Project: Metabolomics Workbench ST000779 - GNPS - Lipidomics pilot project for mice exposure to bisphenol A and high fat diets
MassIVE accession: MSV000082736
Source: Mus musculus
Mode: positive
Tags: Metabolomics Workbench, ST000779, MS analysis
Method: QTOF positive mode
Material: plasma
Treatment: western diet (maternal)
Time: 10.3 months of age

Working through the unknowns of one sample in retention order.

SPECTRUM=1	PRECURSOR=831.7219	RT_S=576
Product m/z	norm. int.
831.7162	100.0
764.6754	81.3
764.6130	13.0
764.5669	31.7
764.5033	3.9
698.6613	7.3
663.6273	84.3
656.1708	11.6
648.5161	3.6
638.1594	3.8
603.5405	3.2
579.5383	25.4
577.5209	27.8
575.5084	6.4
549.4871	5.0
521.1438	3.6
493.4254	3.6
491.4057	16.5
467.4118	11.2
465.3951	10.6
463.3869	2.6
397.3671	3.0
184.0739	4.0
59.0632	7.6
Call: Best ion formula, uncertain: C51H95N2O6+. This ion alone may not settle the call. Estimated probability 0.68.
Peak formulas, by exact mass: 465.3951 = C29H53O4+; 467.4118 = C29H55O4+; 491.4057 = C26H55N2O6+; 493.4254 = C31H57O4+; 577.5209 = C37H69O4+; 663.6273 = C43H83O4+; 698.6613 = C50H84N+; 764.6754 = C47H90NO6+; 831.7162 = C51H95N2O6+ precursor

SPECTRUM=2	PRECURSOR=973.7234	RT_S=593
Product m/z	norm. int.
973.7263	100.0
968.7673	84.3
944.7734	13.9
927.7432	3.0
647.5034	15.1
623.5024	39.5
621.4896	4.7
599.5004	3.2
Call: Ion formula C63H98NaO6+; adduct and structure open. This ion alone may not settle the call.

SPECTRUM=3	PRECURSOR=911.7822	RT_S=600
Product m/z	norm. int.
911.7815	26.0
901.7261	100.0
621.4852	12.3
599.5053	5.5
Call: Best ion formula, uncertain: C57H103N2O6+. This ion alone may not settle the call. Some main peaks are unassigned, so the spectrum may be mixed.

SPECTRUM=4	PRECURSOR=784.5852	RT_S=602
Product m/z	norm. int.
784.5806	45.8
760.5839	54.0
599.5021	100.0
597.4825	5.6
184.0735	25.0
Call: Likely formula C44H82NO8P ([M+H]+, ion C44H83NO8P+). Class: Glycerophospholipids. Estimated probability 0.81.
Peak formulas, by exact mass: 184.0735 = C5H15NO4P+; 599.5021 = C39H67O4+; 784.5806 = C44H83NO8P+ precursor

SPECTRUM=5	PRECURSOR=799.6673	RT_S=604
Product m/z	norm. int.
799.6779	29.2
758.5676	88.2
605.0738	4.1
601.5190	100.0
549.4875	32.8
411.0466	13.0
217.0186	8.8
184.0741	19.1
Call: A weak lead: SM 41:2;O2, C46H91N2O6P, [M+H]+.

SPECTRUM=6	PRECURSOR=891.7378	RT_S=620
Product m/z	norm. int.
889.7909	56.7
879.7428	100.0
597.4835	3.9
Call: Best ion formula, uncertain: C56H100NaO6+.

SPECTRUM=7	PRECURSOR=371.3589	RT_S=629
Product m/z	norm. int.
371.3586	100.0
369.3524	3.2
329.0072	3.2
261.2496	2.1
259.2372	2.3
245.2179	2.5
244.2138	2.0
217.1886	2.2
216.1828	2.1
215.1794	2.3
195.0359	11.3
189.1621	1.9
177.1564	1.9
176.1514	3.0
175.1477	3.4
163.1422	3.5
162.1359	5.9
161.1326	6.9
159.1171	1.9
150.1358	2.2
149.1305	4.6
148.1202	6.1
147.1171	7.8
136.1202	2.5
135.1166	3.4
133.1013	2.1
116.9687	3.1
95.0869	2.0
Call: Low-mass fragments fit 161.1326 C12H17+, 159.1171 C12H15+, 147.1171 C11H15+, 135.1166 C10H15+, 133.1013 C10H13+.

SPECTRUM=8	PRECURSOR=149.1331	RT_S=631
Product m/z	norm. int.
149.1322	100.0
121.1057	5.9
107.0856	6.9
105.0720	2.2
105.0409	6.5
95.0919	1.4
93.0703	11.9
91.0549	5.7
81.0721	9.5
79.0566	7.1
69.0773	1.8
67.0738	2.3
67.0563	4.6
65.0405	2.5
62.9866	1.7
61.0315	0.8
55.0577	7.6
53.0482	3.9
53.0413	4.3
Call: Best ion formula, uncertain: C11H17+. This spectrum alone may not be enough to confirm it.

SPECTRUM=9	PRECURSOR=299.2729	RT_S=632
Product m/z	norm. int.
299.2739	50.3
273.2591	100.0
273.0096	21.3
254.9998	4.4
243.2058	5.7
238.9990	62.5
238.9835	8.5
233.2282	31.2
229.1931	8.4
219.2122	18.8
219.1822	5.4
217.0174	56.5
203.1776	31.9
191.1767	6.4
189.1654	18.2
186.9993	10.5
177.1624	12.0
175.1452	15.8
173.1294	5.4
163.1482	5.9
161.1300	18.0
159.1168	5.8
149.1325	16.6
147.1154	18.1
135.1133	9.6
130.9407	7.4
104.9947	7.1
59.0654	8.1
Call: Low-mass fragments fit 163.1482 C12H19+, 159.1168 C12H15+, 149.1325 C11H17+.

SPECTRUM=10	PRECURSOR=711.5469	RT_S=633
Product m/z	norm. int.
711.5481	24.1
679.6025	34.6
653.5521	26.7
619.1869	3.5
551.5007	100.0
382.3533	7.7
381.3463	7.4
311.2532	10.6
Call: Ion formula C47H76KO2+; adduct and structure open. This ion alone may not settle the call.

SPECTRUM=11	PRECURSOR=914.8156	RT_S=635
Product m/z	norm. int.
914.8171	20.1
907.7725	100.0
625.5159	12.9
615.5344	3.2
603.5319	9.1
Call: Ion formula C58H108NO6+; adduct and structure open. Some main peaks are unassigned, so the spectrum may be mixed.

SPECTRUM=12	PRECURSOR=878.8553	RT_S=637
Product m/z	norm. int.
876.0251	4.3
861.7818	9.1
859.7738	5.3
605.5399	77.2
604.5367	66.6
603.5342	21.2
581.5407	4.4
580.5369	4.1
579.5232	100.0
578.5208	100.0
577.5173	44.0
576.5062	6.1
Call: Best ion formula, uncertain: C56H112NO5+. Some main peaks are unassigned, so the spectrum may be mixed.

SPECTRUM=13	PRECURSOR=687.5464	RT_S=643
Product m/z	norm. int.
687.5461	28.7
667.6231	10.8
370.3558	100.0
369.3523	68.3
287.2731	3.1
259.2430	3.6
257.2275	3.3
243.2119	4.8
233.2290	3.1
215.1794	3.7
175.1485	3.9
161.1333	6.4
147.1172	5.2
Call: Best ion formula, uncertain: C45H76KO2+. This ion alone may not settle the call.

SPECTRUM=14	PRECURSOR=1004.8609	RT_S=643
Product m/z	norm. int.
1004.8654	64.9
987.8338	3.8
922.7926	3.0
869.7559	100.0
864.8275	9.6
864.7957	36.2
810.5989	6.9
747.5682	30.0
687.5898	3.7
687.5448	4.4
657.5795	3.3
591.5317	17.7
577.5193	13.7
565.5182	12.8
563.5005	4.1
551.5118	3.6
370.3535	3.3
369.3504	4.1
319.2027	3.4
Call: Best ion formula, uncertain: C65H114NO6+. Estimated probability 0.59.
Peak formulas, by exact mass: 369.3504 = C27H45+; 565.5182 = C36H69O4+; 577.5193 = C37H69O4+; 864.7957 = C58H104O4+•; 869.7559 = C56H101O6+; 1004.8654 = C65H114NO6+ precursor

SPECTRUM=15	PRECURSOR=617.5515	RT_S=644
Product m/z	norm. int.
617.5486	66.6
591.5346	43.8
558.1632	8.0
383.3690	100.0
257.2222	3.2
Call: Candidate ion formulas, none certain: C40H73O4+, score 0.63. If right, neutral C40H72O4, [M+H]+. Under C40H73O4+: peaks explained: 591.5346 C38H71O4+, 383.3690 C28H47+.
